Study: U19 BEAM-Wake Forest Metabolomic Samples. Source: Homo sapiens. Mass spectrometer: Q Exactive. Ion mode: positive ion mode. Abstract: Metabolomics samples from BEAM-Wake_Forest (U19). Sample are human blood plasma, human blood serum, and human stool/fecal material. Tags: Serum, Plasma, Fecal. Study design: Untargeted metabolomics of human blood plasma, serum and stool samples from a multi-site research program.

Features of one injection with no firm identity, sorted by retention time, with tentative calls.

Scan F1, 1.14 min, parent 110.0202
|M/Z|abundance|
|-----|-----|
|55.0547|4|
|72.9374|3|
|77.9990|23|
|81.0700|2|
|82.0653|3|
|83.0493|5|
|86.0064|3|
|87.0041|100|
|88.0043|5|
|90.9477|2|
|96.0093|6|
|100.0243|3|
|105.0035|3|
Probably not a sample metabolite as such: magnesium adduct ion, MgC2H4N3O+. A better scan would help confirm this.

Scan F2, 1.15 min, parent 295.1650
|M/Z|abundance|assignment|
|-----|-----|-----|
|55.0547|24|C4H7+|
|84.0445|54|C4H6NO+|
|86.0965|52|C5H12N+|
|101.0598|36|C5H9O2+|
|102.0551|13|C4H8NO2+|
|120.0810|100|C8H10N+|
|149.1076|18|C9H13N2+|
|166.0864|78|C9H12NO2+|
|177.1026|29|C10H13N2O+|
|182.1292|15||
|195.1132|13|C10H15N2O2+|
|231.1130|49|C13H15N2O2+ loss of C2H8O2|
|277.1182|35||
|295.1652|86|C15H23N2O4+ (precursor)|
Tentatively H-Leu-Tyr-OH, CC(C)CC(N)C(=O)NC(Cc1ccc(O)cc1)C(=O)O or a related isomer (C15H22N2O4, [M+H]+). Class: Carboxylic acids and derivatives. A better scan would help confirm this.
Ranked candidates for C15H22N2O4 [M+H]+: Ile-Tyr, CCC(C)C(N)C(=O)NC(Cc1ccc(O)cc1)C(=O)O: 6%; H-Leu-Tyr-OH, CC(C)CC(N)C(=O)NC(Cc1ccc(O)cc1)C(=O)O: 4%; something else: 90%

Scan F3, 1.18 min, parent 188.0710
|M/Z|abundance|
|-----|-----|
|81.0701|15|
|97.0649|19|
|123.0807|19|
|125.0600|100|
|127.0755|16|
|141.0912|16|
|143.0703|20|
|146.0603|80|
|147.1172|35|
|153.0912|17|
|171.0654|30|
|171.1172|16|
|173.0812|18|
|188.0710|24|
The ion is C11H10NO2+. A better scan would help confirm this.

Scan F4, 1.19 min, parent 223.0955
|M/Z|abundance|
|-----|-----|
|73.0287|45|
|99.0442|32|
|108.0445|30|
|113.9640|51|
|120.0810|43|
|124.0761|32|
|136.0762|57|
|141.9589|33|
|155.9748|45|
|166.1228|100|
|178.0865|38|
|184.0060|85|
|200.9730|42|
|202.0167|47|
Fragments with one fitting formula: 120.0810 C8H10N+, 99.0442 C5H7O2+, 73.0287 C3H5O2+. Often a marker: 120.0810 (phenylalanine immonium); isomers are possible.

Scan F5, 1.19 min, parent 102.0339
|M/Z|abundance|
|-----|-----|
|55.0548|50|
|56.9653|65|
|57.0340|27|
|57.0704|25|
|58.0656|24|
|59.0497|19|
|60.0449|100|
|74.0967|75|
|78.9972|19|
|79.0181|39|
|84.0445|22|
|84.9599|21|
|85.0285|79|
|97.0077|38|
Unassigned.

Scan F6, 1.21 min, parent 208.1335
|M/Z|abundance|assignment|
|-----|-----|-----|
|71.0495|16|C4H7O+|
|87.0441|13|C4H7O2+|
|99.0441|9|C5H7O2+|
|109.0649|19|C7H9O+ loss of C5H9NO|
|149.0961|11|C10H13O+ loss of C2H5NO|
|151.0754|14|C9H11O2+ loss of C3H7N|
|155.1069|22|C9H15O2+ loss of C3H3N|
|162.0549|100||
|163.0584|13||
|184.9699|13||
|190.1078|9||
|190.1230|59|C12H16NO+ loss of H2O|
|192.1023|18|C11H14NO2+ loss of CH4|
|208.1335|84|C12H18NO2+ (precursor)|
The ion is C12H18NO2+.

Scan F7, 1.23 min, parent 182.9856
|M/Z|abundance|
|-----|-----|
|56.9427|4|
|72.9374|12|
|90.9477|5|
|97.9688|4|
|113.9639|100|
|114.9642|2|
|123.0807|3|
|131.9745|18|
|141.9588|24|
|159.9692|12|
Reads as inorganic or metal-containing ion.

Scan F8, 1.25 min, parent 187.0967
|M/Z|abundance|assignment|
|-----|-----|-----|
|55.9349|42||
|81.0701|57|C6H9+|
|85.0285|52|C4H5O2+|
|95.0855|66|C7H11+ loss of C2H4O4|
|109.0649|55|C7H9O+ loss of C2H6O3|
|123.0806|88|C8H11O+ loss of CH2O2 + H2O|
|125.0600|61|C7H9O2+ loss of C2H6O2|
|128.9509|40||
|141.0550|72|C7H9O3+ loss of C2H6O|
|141.0914|72|C8H13O2+ loss of CH2O2|
|146.0603|100||
|151.0755|70|C9H11O2+ loss of 2 H2O|
|163.9400|49||
|169.0860|57|C9H13O3+ loss of H2O|
C9H15O4+; most likely C9H14O4 as [M+H]+. No structure assigned.
